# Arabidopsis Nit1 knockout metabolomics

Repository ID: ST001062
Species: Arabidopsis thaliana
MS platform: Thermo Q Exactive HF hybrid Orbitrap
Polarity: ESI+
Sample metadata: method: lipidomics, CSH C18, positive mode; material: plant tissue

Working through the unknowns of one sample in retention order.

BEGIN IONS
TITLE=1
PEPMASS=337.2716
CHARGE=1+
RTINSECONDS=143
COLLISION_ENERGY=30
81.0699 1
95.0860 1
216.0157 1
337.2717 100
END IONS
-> The ion is C19H38NaO3+. Another ion of the same compound would help confirm this.

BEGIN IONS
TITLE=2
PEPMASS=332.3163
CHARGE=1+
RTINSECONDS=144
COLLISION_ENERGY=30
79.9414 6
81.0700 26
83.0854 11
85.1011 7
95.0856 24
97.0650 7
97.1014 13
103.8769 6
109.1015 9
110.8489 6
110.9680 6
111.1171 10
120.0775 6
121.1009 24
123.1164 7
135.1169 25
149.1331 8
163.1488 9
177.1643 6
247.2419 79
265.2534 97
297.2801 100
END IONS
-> [M+NH4]+ of C19H38O3; a weak lead is methyl 11-hydroxyoctadecanoate, CCCCCCCC(O)CCCCCCCCCC(=O)OC or something close to it. Likely class: Fatty Acyls.
Peaks: 81.0700 = C6H9+; 83.0854 = C6H11+; 85.1011 = C6H13+; 95.0856 = C7H11+; 97.0650 = C6H9O+; 97.1014 = C7H13+; 109.1015 = C8H13+; 111.1171 = C8H15+; 123.1164 = C9H15+; 135.1169 = C10H15+ (C9H27NO3 lost); 149.1331 = C11H17+ (C8H25NO3 lost); 163.1488 = C12H19+ (C7H23NO3 lost); 177.1643 = C13H21+ (C6H21NO3 lost); 247.2419 = C18H31+ (CH11NO3 lost); 265.2534 = C18H33O+ (CH9NO2 lost); 297.2801 = C19H37O2+ (H2O + NH3 lost)
Structure candidates for C19H38O3 [M+NH4]+, most likely first: Methyl 12-hydroxyoctadecanoate, CCCCCCC(O)CCCCCCCCCCC(=O)OC 0.14; methyl 10-hydroxyoctadecanoate, CCCCCCCCC(O)CCCCCCCCC(=O)OC 0.10; methyl (9R)-9-hydroxyoctadecanoate, CCCCCCCCCC(O)CCCCCCCC(=O)OC 0.08; methyl 11-hydroxyoctadecanoate, CCCCCCCC(O)CCCCCCCCCC(=O)OC 0.07; methyl 13-hydroxyoctadecanoate, CCCCCC(O)CCCCCCCCCCCC(=O)OC 0.03; other 0.58

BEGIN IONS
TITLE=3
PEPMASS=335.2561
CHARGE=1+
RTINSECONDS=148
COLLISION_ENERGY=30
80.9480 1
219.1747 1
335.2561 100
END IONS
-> The ion is C19H36NaO3+. Another ion of the same compound would help confirm this.

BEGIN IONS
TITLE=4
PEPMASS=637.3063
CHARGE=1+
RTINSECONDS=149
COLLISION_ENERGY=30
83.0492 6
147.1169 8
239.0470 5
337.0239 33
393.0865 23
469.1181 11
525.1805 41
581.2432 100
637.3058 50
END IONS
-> Tentatively CC(C)(C)c1ccc(OP2(=O)OCC3(CO2)COP(=O)(Oc2ccc(C(C)(C)C)cc2C(C)(C)C)OC3)c(C(C)(C)C)c1 (C33H50O8P2, [M+H]+). Likely class: Organic phosphoric acids and derivatives.
Peaks: 83.0492 = C5H7O+; 147.1169 = C11H15+; 239.0470 = C11H12O4P+; 337.0239 = C11H15O8P2+; 393.0865 = C15H23O8P2+; 469.1181 = C21H27O8P2+ (C12H24 lost); 525.1805 = C25H35O8P2+ (C8H16 lost); 581.2432 = C29H43O8P2+ (C4H8 lost); 637.3058 = C33H51O8P2+ precursor
Structure candidates for C33H50O8P2 [M+H]+, most likely first: CC(C)(C)c1ccc(OP2(=O)OCC3(CO2)COP(=O)(Oc2ccc(C(C)(C)C)cc2C(C)(C)C)OC3)c(C(C)(C)C)c1 0.65; other 0.35

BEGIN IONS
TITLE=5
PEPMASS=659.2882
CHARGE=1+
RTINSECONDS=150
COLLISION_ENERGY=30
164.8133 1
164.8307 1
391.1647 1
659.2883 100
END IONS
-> Tentative composition C33H50NaO8P2+. Another ion of the same compound would help confirm this.

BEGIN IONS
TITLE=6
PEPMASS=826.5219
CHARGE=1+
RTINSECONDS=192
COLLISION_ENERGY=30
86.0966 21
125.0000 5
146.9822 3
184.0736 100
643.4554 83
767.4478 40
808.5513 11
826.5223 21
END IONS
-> The ion is C42H78NNaO11P+. Likely class: Glycerophospholipids. A better scan would help confirm this.
Peaks: 86.0966 = C5H12N+; 767.4478 = C39H69NaO11P+ (C3H9N lost); 826.5223 = C42H78NNaO11P+ precursor

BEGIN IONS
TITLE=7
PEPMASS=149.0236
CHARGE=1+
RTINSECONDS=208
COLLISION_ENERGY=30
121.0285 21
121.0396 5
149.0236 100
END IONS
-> The ion is C8H5O3+.
Peaks: 121.0285 = C7H5O2+ (CO lost); 149.0236 = C8H5O3+ precursor

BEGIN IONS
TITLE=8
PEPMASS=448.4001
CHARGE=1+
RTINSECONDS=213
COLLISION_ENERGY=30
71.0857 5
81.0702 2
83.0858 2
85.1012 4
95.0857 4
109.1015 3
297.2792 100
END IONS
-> Likely formula C25H50O5 ([M+NH4]+, ion C25H54NO5+). Much of the strong signal is not assigned to this ion.
